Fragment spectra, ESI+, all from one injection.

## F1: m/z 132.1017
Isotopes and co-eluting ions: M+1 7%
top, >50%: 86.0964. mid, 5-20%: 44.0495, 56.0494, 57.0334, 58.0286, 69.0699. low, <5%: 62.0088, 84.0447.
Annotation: Likely Leucine, CC(C)CC(N)C(=O)O or a close isomer (C6H13NO2, [M+H]+). (p = 0.84). Eluted at 16.1 min. Collision energy 50.
Chance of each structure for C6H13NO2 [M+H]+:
- Leucine, CC(C)CC(N)C(=O)O, p=0.84
- other, p=0.16
Peaks:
- 44.0495 C2H6N+ (C4H8O2 lost)
- 56.0494 C3H6N+ (C3H8O2 lost)
- 57.0334 C3H5O+ (C3H9NO lost)
- 58.0286 C2H4NO+ (C4H10O lost)
- 69.0699 C5H9+ (CH5NO2 lost)
- 86.0964 C5H12N+ (CH2O2 lost)

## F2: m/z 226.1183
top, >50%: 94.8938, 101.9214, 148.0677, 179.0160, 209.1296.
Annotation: Ion formula C10H16N3O3+; adduct and structure open. Another ion of the same compound would help confirm this. Much of the strong signal is not assigned to this ion. The spectrum may be mixed. Eluted at 16.2 min. Collision energy 50.

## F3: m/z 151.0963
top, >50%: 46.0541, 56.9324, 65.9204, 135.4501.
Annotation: Ion formula probably C6H15O4+. Much of the strong signal is not assigned to this ion. The spectrum may be mixed. Eluted at 16.1 min. Collision energy 50.

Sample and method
Instrument: Thermo Orbitrap Exploris 240
This injection: run type: blank; material: Bacterial cells
Project: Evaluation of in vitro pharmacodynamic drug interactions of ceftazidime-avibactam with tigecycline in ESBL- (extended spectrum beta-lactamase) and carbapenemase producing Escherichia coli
